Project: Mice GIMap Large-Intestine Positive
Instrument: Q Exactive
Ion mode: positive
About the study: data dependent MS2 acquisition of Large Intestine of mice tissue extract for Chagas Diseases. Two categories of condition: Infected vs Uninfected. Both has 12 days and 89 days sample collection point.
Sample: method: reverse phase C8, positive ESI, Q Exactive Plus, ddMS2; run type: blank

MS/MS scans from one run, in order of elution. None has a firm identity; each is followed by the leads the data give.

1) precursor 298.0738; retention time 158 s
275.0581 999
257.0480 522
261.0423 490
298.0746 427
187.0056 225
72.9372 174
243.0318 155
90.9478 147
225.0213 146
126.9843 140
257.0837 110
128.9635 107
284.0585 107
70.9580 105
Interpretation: Unassigned.

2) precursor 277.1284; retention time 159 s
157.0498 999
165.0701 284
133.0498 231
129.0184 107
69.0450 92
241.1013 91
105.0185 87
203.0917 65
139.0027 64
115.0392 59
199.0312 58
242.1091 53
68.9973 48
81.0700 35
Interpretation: Tentatively Triethyl citrate, CCOC(=O)CC(O)(CC(=O)OCC)C(=O)OCC (C12H20O7, [M+H]+).
Annotated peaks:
m/z 68.9973 C3HO2+
m/z 105.0185 C3H5O4+ (C9H16O3 lost)
m/z 115.0392 C5H7O3+ (C7H14O4 lost)
m/z 129.0184 C5H5O4+ (C7H16O3 lost)
m/z 133.0498 C5H9O4+ (C7H12O3 lost)
m/z 157.0498 C7H9O4+ (C5H12O3 lost)
m/z 203.0917 C9H15O5+ (C3H6O2 lost)
Structure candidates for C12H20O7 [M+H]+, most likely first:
0.64 Triethyl citrate, CCOC(=O)CC(O)(CC(=O)OCC)C(=O)OCC
0.06 CCOC(=O)C1OC(C)(OCC)OC1C(=O)OCC
0.04 2,5-diethoxy-3-ethoxycarbonyl-5-oxopentanoic acid, CCOC(=O)CC(C(=O)OCC)C(OCC)C(=O)O
0.26 other

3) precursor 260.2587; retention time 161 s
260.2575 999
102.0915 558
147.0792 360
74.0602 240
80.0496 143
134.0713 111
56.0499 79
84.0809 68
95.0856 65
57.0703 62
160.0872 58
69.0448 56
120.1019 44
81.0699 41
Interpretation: Ion C15H34NO2+, likely [M+H]+ of C15H33NO2; structure open.
Annotated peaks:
m/z 56.0499 C3H6N+
m/z 57.0703 C4H9+
m/z 74.0602 C3H8NO+ (C12H26O lost)
m/z 81.0699 C6H9+ (C9H25NO2 lost)
m/z 84.0809 C5H10N+ (C10H24O2 lost)
m/z 95.0856 C7H11+ (C8H23NO2 lost)
m/z 102.0915 C5H12NO+ (C10H22O lost)
m/z 120.1019 C5H14NO2+ (C10H20 lost)
m/z 260.2575 C15H34NO2+ precursor

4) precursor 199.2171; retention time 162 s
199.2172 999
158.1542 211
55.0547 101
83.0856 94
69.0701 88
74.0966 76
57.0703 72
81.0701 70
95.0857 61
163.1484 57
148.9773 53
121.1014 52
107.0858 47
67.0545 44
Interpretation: Ion formula probably C12H27N2+. Another ion of the same compound would help confirm this.
Annotated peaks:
m/z 55.0547 C4H7+ (C8H20N2 lost)
m/z 57.0703 C4H9+ (C8H18N2 lost)
m/z 67.0545 C5H7+ (C7H20N2 lost)
m/z 69.0701 C5H9+ (C7H18N2 lost)
m/z 74.0966 C4H12N+ (C8H15N lost)
m/z 81.0701 C6H9+ (C6H18N2 lost)
m/z 83.0856 C6H11+ (C6H16N2 lost)
m/z 95.0857 C7H11+ (C5H16N2 lost)
m/z 107.0858 C8H11+ (C4H16N2 lost)
m/z 199.2172 C12H27N2+ precursor

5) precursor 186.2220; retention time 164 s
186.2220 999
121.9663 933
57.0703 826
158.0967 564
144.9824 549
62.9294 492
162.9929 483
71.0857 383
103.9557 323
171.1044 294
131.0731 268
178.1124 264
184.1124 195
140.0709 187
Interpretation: Ion formula probably C12H28N+.

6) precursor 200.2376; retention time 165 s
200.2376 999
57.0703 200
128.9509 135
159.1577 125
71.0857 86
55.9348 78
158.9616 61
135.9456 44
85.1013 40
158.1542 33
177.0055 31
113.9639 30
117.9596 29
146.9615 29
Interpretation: Ion formula probably C13H30N+.

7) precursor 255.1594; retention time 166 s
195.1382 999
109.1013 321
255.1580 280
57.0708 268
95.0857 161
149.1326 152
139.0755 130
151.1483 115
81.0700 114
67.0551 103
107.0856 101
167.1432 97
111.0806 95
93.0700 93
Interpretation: Ion C14H23O4+, likely [M+H]+ of C14H22O4; structure open.
Annotated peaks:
m/z 57.0708 C4H9+ (C10H14O4 lost)
m/z 67.0551 C5H7+ (C9H16O4 lost)
m/z 81.0700 C6H9+ (C8H14O4 lost)
m/z 93.0700 C7H9+ (C7H14O4 lost)
m/z 95.0857 C7H11+ (C7H12O4 lost)
m/z 107.0856 C8H11+ (C6H12O4 lost)
m/z 109.1013 C8H13+ (C6H10O4 lost)
m/z 111.0806 C7H11O+ (C7H12O3 lost)
m/z 139.0755 C8H11O2+ (C6H12O2 lost)
m/z 149.1326 C11H17+ (C3H6O4 lost)
m/z 151.1483 C11H19+ (C3H4O4 lost)
m/z 167.1432 C11H19O+ (C3H4O3 lost)
m/z 195.1382 C12H19O2+ (C2H4O2 lost)
m/z 255.1580 C14H23O4+ precursor

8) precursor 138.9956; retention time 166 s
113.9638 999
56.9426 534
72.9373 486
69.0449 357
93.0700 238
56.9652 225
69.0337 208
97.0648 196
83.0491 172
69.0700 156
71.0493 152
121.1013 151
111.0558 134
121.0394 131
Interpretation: Reads as inorganic or metal-containing ion.
